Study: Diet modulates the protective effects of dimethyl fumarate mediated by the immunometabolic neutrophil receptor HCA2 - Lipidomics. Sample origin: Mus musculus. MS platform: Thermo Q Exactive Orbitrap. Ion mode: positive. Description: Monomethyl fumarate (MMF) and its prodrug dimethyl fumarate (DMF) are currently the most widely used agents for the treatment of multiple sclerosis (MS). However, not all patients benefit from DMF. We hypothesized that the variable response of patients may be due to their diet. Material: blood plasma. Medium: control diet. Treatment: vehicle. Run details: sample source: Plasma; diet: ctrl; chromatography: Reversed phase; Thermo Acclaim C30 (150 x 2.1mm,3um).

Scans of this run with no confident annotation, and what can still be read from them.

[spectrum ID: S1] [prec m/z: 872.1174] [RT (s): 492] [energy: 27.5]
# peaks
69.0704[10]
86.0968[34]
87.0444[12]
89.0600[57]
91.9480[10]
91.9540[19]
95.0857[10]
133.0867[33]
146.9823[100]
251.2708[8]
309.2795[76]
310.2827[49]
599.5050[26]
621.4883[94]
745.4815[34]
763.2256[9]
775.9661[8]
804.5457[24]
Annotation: Small ions: 95.0857 C7H11+, 89.0600 C4H9O2+, 87.0444 C4H7O2+, 86.0968 C5H12N+, 69.0704 C5H9+. Often a marker: 89.0600 (polyethylene glycol unit), 86.0968 (leucine or isoleucine immonium); isomers are possible. The spectrum may be mixed.

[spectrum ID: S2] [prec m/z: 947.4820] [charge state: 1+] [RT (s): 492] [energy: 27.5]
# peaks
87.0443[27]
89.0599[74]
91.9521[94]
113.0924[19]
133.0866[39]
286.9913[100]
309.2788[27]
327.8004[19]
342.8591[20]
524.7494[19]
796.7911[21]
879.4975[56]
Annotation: Small ions: 89.0599 C4H9O2+, 87.0443 C4H7O2+. Often a marker: 89.0599 (polyethylene glycol unit); isomers are possible.

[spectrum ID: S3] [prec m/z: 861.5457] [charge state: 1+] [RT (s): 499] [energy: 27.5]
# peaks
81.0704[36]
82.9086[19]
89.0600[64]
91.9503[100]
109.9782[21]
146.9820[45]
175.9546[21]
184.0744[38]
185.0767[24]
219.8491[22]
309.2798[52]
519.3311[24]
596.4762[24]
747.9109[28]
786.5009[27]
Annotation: Small ions: 89.0600 C4H9O2+, 81.0704 C6H9+. Often a marker: 89.0600 (polyethylene glycol unit); isomers are possible.

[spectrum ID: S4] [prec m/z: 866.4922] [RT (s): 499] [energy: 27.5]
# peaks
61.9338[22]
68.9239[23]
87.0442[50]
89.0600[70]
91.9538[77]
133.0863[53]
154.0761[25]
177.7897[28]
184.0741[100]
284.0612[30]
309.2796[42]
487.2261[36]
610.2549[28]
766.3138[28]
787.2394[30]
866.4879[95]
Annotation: Small ions: 89.0600 C4H9O2+, 87.0442 C4H7O2+. Often a marker: 89.0600 (polyethylene glycol unit); isomers are possible. The spectrum may be mixed.

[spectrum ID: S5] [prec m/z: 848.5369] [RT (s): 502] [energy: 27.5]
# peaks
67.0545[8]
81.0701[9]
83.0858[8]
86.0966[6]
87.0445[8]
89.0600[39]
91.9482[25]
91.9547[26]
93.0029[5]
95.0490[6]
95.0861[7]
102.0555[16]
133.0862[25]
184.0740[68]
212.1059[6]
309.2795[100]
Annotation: Small ions: 102.0555 C4H8NO2+, 95.0861 C7H11+, 89.0600 C4H9O2+, 87.0445 C4H7O2+, 86.0966 C5H12N+, 83.0858 C6H11+, 81.0701 C6H9+, 67.0545 C5H7+. Often a marker: 89.0600 (polyethylene glycol unit); isomers are possible. The spectrum may be mixed.

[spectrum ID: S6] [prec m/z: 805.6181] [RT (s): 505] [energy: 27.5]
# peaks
86.0967[6] = C5H12N+
184.0740[100]
Annotation: Tentative composition C45H87N2NaO6P+. The call may need more than this one scan. The spectrum may be mixed.

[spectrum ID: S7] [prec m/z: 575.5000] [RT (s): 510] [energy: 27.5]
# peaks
57.0703[62] = C4H9+
67.0546[54] = C5H7+
69.0702[33] = C5H9+
71.0858[58] = C5H11+
81.0702[97] = C6H9+
83.0856[46] = C6H11+
85.1015[42] = C6H13+
91.9486[23]
91.9535[35]
95.0857[100] = C7H11+
109.1016[60] = C8H13+
121.1020[23] = C9H13+
123.1172[41] = C9H15+
263.2369[21] = C18H31O+
291.1135[20]
344.2133[21]
400.0646[19]
575.5063[81] = precursor
Annotation: Ion C37H67O4+, likely [M+H-H2O]+ of C37H68O5; structure open.

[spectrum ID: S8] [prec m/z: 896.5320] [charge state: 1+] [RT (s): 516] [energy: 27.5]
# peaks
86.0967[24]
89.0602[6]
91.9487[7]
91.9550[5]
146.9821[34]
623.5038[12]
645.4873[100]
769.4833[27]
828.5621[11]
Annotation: Small ions: 89.0602 C4H9O2+, 86.0967 C5H12N+. Often a marker: 86.0967 (leucine or isoleucine immonium); isomers are possible.

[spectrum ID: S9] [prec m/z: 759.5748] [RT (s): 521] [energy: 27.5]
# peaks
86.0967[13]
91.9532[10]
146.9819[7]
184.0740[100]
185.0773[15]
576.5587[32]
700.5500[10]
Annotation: A weak lead: PC 34:2, C42H80NO8P, [M+H]+. The selected precursor is its M+1 isotope peak. The spectrum may be mixed.

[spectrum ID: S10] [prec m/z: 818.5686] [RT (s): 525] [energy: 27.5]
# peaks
86.0967[8] = C5H12N+
89.0599[4]
91.9487[7]
91.9550[5]
146.9826[9] = C2H5NaO4P+
184.0739[100]
635.4959[4]
Annotation: Tentative composition C45H82NNaO8P+. Class: Glycerophospholipids. This ion alone may not settle the call.

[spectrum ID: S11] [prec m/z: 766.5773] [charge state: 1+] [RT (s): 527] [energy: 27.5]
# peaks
57.0704[10] = C4H9+
67.0546[6] = C5H7+
71.0859[8] = C5H11+
79.0544[5] = C6H7+
81.0701[9] = C6H9+
83.0858[4] = C6H11+
85.1015[5] = C6H13+
86.0968[4] = C5H12N+
91.0546[6] = C7H7+
93.0703[6] = C7H9+
95.0859[10] = C7H11+
109.1015[6] = C8H13+
184.0740[100] = C5H15NO4P+
624.5109[5]
625.5128[36]
Annotation: Tentative composition C44H81NO7P+. Class: Glycerophospholipids. The spectrum may be mixed.

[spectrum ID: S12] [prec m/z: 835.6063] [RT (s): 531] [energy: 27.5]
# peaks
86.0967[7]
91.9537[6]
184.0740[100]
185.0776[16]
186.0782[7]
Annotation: Tentative composition C48H85NO8P+. The selected precursor is its M+1 isotope peak.

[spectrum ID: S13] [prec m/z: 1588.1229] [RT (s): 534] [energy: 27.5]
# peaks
146.9822[12]
184.0740[100] = C5H15NO4P+
198.0892[4] = C6H17NO4P+
621.4872[27]
622.4908[27]
623.4949[9]
745.4797[10]
746.4857[9]
804.5559[7]
805.5561[7]
806.5644[5]
Annotation: Tentative composition C90H161N2O16P2+.

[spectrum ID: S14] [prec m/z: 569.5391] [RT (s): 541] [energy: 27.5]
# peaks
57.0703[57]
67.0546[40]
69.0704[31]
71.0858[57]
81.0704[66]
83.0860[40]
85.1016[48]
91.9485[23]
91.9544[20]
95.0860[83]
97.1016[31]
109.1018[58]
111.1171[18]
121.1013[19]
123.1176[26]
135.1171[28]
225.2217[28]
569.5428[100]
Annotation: Small ions: 135.1171 C10H15+, 123.1176 C9H15+, 121.1013 C9H13+, 111.1171 C8H15+, 109.1018 C8H13+, 97.1016 C7H13+, 95.0860 C7H11+, 85.1016 C6H13+, 83.0860 C6H11+, 81.0704 C6H9+, 71.0858 C5H11+, 69.0704 C5H9+, 67.0546 C5H7+, 57.0703 C4H9+.

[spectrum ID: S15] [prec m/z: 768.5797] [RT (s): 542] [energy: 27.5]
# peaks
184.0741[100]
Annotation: Tentative composition C44H81NO7P+. The selected precursor is its M+2 isotope peak.

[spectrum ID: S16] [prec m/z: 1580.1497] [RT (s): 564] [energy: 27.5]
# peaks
146.9822[14]
184.0739[100] = C5H15NO4P+
185.0767[4]
597.4916[6]
623.5058[11]
747.4992[4]
780.5491[4]
Annotation: Probably PC O-38:7, C46H80NO7P, as [2M+H]+. This ion alone may not settle the call.

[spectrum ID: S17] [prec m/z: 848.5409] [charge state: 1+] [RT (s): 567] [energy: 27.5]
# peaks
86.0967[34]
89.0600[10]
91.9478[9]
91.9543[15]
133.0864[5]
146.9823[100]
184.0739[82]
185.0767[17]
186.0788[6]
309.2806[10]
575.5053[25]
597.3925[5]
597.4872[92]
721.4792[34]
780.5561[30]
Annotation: Small ions: 89.0600 C4H9O2+, 86.0967 C5H12N+.

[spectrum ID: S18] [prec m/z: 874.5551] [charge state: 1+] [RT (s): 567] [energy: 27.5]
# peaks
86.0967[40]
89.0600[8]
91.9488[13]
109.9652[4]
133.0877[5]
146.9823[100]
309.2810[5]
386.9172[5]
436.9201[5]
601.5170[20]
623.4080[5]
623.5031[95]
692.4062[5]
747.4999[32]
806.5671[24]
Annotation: Small ions: 89.0600 C4H9O2+, 86.0967 C5H12N+. Often a marker: 86.0967 (leucine or isoleucine immonium); isomers are possible.

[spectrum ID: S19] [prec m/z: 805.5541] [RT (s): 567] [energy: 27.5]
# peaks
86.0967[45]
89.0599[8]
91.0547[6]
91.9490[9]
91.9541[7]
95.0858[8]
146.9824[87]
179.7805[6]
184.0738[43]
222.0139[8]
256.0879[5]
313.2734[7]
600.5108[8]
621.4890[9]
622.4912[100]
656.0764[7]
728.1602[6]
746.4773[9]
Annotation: A weak lead: PC 36:4, C44H80NO8P, [M+Na]+. The selected precursor is its M+1 isotope peak.

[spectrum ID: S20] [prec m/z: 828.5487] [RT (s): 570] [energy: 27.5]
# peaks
81.1012[24]
86.0968[47] = C5H12N+
89.0601[60]
91.9542[71]
146.9826[92] = C2H5NaO4P+
184.0743[68]
220.7615[26]
309.2808[43] = C20H37O2+
328.3120[28]
359.3137[28]
381.4260[29]
500.0735[30]
645.4879[100]
699.4368[27] = C39H65NaO7P+ loss of C7H15NO
760.4929[39]
Annotation: Probably PC 38:6, C46H80NO8P, as [M+Na]+. This ion alone may not settle the call.

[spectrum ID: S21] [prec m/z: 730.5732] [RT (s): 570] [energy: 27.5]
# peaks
86.0966[4] = C5H12N+
91.9522[12]
184.0739[100] = C5H15NO4P+
Annotation: Tentative composition C41H81NO7P+. Class: Glycerophospholipids.

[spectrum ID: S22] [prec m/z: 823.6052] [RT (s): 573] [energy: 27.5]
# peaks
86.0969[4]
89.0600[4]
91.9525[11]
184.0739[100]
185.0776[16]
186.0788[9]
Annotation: Tentative composition C47H85NO8P+. The spectrum may be mixed.

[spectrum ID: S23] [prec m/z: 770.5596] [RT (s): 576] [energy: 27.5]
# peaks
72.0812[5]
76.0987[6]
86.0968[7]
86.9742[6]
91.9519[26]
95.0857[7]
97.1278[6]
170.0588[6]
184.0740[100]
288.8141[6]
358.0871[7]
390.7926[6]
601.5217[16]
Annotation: Small ions: 95.0857 C7H11+, 86.0968 C5H12N+, 72.0812 C4H10N+.

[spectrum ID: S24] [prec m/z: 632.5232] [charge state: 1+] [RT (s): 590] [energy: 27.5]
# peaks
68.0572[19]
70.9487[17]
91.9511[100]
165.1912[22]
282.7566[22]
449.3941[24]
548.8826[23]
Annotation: Likely inorganic or metal-containing ion.

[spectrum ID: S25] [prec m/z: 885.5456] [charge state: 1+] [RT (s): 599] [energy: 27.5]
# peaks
81.0706[6] = C6H9+
89.0603[6]
91.9488[5]
283.0196[100] = C6H13NaO9P+
309.2805[7] = C20H37O2+
603.5378[15]
625.5215[4]
Annotation: Ion C45H83NaO13P+, likely [M+Na]+ of C45H83O13P; structure open. Class: Glycerophospholipids.
